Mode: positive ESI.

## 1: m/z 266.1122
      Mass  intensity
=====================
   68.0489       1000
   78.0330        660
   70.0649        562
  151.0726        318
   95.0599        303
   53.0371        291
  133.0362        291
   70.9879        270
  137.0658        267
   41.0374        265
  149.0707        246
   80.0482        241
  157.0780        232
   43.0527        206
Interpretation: C12H16N3O4+; most likely C12H15N3O4 as [M+H]+. No structure assigned. This scan alone may not settle the call. Eluted at 51 s.
Assigned peaks: m/z 151.0726 C4H11N2O4+; m/z 149.0707 C8H9N2O+; m/z 95.0599 C5H7N2+; m/z 80.0482 C5H6N+; m/z 78.0330 C5H4N+; m/z 70.0649 C4H8N+; m/z 68.0489 C4H6N+; m/z 53.0371 C4H5+; m/z 43.0527 C3H7+; m/z 41.0374 C3H5+

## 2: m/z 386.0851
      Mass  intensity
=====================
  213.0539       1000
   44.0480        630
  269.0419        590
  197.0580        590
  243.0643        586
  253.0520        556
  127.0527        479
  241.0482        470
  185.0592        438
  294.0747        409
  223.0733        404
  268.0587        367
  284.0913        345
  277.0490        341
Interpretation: C19H16NO8+; most likely C19H15NO8 as [M+H]+. No structure assigned. Eluted at 86 s.
Ranked candidates for C19H15NO8 [M+H]+: 0.33 O=C(O)CN(CC(=O)O)Cc1cc2c(c(O)c1O)C(=O)c1ccccc1C2=O; 0.67 other
Assigned peaks: m/z 294.0747 C17H12NO4+ (C2H4O4 lost); m/z 284.0913 C16H14NO4+; m/z 277.0490 C17H9O4+; m/z 269.0419 C15H9O5+; m/z 268.0587 C15H10NO4+; m/z 243.0643 C14H11O4+; m/z 241.0482 C14H9O4+; m/z 223.0733 C15H11O2+; m/z 213.0539 C13H9O3+; m/z 197.0580 C13H9O2+; m/z 185.0592 C12H9O2+; m/z 127.0527 C10H7+; m/z 44.0480 C2H6N+

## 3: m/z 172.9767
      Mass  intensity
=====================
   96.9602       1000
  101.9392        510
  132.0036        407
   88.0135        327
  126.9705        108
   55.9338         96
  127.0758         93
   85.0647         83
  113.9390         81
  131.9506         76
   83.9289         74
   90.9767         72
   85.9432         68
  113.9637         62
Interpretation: Likely inorganic or metal-containing ion. Eluted at 65 s.

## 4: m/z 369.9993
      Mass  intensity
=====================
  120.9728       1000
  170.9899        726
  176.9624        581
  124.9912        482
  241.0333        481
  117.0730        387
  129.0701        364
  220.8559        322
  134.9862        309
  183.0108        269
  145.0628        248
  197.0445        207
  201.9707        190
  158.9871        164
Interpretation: Formula candidates: C15H9NNaO7S+, score 0.10. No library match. Eluted at 103 s.

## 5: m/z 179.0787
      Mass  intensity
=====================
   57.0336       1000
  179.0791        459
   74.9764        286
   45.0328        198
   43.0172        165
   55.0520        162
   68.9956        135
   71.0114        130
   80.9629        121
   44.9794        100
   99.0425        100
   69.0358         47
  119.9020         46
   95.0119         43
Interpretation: C7H12N2NaO2+; most likely C7H12N2O2 as [M+Na]+. No structure assigned. This ion alone may not settle the call. Eluted at 27 s.
Assigned peaks: m/z 179.0791 precursor; m/z 57.0336 C3H5O+; m/z 45.0328 C2H5O+; m/z 43.0172 C2H3O+

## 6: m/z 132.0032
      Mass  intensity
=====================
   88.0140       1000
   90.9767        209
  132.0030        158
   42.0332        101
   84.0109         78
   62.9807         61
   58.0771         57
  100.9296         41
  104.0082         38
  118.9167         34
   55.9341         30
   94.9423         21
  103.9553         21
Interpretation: Likely inorganic or metal-containing ion. This scan alone may not settle the call. Eluted at 63 s.

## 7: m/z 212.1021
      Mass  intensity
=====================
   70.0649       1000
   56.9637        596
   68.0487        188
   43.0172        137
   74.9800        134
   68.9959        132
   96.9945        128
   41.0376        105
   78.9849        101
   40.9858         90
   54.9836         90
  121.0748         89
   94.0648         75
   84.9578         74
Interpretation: C9H14N3O3+; most likely C9H13N3O3 as [M+H]+. No structure assigned. This scan alone may not settle the call. Eluted at 28 s.
Assigned peaks: m/z 121.0748 C7H9N2+ (C2H5NO3 lost); m/z 94.0648 C6H8N+; m/z 70.0649 C4H8N+; m/z 68.9959 C3HO2+; m/z 68.0487 C4H6N+; m/z 43.0172 C2H3O+; m/z 41.0376 C3H5+

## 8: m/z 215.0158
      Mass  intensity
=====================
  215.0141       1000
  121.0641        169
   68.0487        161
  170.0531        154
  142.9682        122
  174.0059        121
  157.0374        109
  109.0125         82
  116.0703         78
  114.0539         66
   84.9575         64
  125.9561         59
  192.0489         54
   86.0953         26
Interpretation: Formula: undetermined. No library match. Eluted at 36 s.

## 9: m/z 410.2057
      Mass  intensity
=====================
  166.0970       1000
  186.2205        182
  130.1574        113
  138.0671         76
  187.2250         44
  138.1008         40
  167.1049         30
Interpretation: By mass alone: 130.1574 C8H20N+. Formula candidates: C23H28N3O4+, score 0.38. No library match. Eluted at 84 s.

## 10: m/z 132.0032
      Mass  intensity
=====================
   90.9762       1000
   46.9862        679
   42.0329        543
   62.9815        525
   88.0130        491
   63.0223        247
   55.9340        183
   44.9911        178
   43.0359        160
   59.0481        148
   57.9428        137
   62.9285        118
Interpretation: Likely inorganic or metal-containing ion. Eluted at 83 s.

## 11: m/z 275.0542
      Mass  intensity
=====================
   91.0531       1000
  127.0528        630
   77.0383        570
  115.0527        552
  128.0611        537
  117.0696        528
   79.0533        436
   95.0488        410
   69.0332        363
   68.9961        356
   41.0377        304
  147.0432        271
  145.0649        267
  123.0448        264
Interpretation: C14H11O6+; most likely C14H10O6 as [M+H]+. No structure assigned. Eluted at 103 s.
Assigned peaks: m/z 147.0432 C9H7O2+; m/z 145.0649 C10H9O+; m/z 127.0528 C10H7+; m/z 123.0448 C7H7O2+; m/z 115.0527 C9H7+; m/z 95.0488 C6H7O+; m/z 91.0531 C7H7+; m/z 79.0533 C6H7+; m/z 77.0383 C6H5+; m/z 69.0332 C4H5O+; m/z 68.9961 C3HO2+; m/z 41.0377 C3H5+

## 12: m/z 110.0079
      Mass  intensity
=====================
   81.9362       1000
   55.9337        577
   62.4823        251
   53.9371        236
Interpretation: Likely inorganic or metal-containing ion. Eluted at 86 s.

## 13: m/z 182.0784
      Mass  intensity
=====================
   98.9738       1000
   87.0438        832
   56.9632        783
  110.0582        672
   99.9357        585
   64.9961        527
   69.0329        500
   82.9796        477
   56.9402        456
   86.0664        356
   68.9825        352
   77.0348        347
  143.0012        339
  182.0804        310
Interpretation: Ion formula C7H13NNaO3+; adduct and structure open. This ion alone may not settle the call. Much of the strong signal is not assigned to this ion. Eluted at 30 s.

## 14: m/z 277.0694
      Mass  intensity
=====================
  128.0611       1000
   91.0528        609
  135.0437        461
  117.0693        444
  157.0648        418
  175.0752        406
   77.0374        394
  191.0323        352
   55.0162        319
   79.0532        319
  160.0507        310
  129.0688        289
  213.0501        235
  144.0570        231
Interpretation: C14H13O6+; most likely C14H12O6 as [M+H]+. No structure assigned. Eluted at 54 s.
Assigned peaks: m/z 191.0323 C10H7O4+ (C4H6O2 lost); m/z 175.0752 C11H11O2+; m/z 157.0648 C11H9O+; m/z 135.0437 C8H7O2+; m/z 129.0688 C10H9+; m/z 117.0693 C9H9+; m/z 91.0528 C7H7+; m/z 79.0532 C6H7+; m/z 77.0374 C6H5+; m/z 55.0162 C3H3O+

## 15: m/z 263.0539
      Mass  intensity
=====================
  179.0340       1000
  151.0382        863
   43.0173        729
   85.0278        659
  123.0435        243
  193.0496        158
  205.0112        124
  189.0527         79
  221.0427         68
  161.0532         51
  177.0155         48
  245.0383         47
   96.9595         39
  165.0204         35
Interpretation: C13H11O6+; most likely C13H10O6 as [M+H]+. No structure assigned. Eluted at 60 s.
Ranked candidates for C13H10O6 [M+H]+: 0.24 CC1=CC(=O)C(=Cc2c(O)cc(C)oc2=O)C(=O)O1; 0.05 Erubescenschromone A, CC1=CC(=O)C2(COc3cc(O)c(O)cc3C2=O)O1; 0.71 other
Assigned peaks: m/z 221.0427 C11H9O5+ (C2H2O lost); m/z 193.0496 C10H9O4+ (C3H2O2 lost); m/z 189.0527 C11H9O3+ (C2H2O3 lost); m/z 179.0340 C9H7O4+ (C4H4O2 lost); m/z 151.0382 C8H7O3+; m/z 123.0435 C7H7O2+; m/z 85.0278 C4H5O2+; m/z 43.0173 C2H3O+

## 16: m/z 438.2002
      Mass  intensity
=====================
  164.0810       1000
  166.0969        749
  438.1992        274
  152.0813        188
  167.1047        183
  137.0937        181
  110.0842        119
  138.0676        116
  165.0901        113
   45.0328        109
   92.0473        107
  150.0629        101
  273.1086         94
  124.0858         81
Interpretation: By mass alone: 45.0328 C2H5O+. Formula: undetermined. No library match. Eluted at 106 s.

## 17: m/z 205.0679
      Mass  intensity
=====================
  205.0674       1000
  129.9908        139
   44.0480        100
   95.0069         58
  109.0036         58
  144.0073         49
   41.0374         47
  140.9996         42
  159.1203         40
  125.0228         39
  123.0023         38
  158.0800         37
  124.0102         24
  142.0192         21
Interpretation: Ion formula C6H14NaO6+; adduct and structure open. This ion alone may not settle the call. Eluted at 28 s.

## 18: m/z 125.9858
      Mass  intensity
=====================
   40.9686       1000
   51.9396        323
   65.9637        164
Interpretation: Likely inorganic or metal-containing ion. This scan alone may not settle the call. Eluted at 39 s.

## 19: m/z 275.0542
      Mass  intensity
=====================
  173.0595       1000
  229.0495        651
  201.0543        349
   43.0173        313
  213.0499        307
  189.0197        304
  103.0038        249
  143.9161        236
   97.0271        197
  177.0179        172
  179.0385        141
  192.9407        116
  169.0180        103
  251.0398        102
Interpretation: Best ion formula, uncertain: C14H11O6+. Eluted at 42 s.
Assigned peaks: m/z 229.0495 C13H9O4+ (CH2O2 lost); m/z 201.0543 C12H9O3+ (C2H2O3 lost); m/z 177.0179 C9H5O4+ (C5H6O2 lost); m/z 173.0595 C11H9O2+; m/z 103.0038 C3H3O4+; m/z 97.0271 C5H5O2+; m/z 43.0173 C2H3O+

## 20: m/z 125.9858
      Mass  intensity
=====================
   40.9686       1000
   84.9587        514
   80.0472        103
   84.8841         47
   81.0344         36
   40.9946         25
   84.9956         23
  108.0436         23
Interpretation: Likely inorganic or metal-containing ion. Eluted at 104 s.

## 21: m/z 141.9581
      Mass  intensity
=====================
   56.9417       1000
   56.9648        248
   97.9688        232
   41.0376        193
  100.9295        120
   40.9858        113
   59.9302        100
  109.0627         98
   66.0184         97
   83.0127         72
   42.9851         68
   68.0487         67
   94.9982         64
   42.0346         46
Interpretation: Likely inorganic or metal-containing ion. Eluted at 35 s.

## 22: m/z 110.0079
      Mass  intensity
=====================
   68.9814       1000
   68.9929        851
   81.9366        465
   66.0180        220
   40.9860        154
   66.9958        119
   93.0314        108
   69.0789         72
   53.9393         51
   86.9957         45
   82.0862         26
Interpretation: Best ion formula, uncertain: CH4NO5+. Much of the strong signal is not assigned to this ion. Eluted at 50 s.

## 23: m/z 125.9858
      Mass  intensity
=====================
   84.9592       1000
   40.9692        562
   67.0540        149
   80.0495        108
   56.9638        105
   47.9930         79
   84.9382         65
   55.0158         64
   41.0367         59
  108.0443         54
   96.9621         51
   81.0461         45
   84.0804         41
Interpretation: Likely inorganic or metal-containing ion. Eluted at 44 s.

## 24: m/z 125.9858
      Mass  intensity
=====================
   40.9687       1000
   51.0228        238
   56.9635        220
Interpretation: Likely inorganic or metal-containing ion. Eluted at 74 s.

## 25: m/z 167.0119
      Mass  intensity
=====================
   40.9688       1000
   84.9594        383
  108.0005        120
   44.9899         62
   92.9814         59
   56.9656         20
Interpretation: Likely inorganic or metal-containing ion. Eluted at 90 s.

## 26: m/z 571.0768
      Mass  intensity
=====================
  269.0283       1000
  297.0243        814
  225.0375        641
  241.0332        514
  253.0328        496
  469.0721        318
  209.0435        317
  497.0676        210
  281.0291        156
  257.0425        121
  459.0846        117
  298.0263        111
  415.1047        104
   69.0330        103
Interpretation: Formula candidates: C26H19O15+, score 0.11. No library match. Eluted at 95 s.

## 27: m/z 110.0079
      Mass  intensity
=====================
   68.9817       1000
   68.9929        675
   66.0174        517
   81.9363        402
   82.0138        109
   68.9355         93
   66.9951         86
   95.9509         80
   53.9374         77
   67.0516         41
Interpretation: Best ion formula, uncertain: CH4NO5+. Much of the strong signal is not assigned to this ion. Eluted at 76 s.

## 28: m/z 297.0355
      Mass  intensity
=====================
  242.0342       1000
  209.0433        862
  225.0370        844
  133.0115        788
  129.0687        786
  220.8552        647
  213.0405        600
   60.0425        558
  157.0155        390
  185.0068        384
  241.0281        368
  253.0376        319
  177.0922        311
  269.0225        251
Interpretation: Best ion formula, uncertain: C14H10NaO6+. This ion alone may not settle the call. Eluted at 94 s.

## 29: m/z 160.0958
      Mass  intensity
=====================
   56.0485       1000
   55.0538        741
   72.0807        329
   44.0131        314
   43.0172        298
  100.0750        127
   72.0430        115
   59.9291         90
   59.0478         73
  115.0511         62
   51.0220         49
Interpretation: [M+H]+ of C7H13NO3, probably C2:0 N-Acyl 5-aminovaleric acid, CC(=O)NCCCCC(=O)O. Likely class: Fatty Acyls. Eluted at 32 s.
Ranked candidates for C7H13NO3 [M+H]+: 0.75 C2:0 N-Acyl 5-aminovaleric acid, CC(=O)NCCCCC(=O)O; 0.25 other
Assigned peaks: m/z 100.0750 C5H10NO+ (C2H4O2 lost); m/z 72.0807 C4H10N+ (C3H4O3 lost); m/z 72.0430 C3H6NO+ (C4H8O2 lost); m/z 59.0478 C3H7O+; m/z 56.0485 C3H6N+; m/z 55.0538 C4H7+; m/z 51.0220 C4H3+; m/z 44.0131 CH2NO+; m/z 43.0172 C2H3O+

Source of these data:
Organism or sample type: Penicillium atrosanguineum
MS platform: 6545 Q-TOF LC/MS
Preparation in this study: Cultures grown 11 days at 25 C, extracted with methanol or diluted in acetonitrile, analysed by LC-MS on an Agilent 6545 Q-TOF.
Strain: 34669
Extract: methanol 1:1
Time: 11 days
Genotype: wild type
Medium: PDB Difco
Project: Phoenicin switch: Penicillium atrosanguineum on various growth media dataset 2
Repository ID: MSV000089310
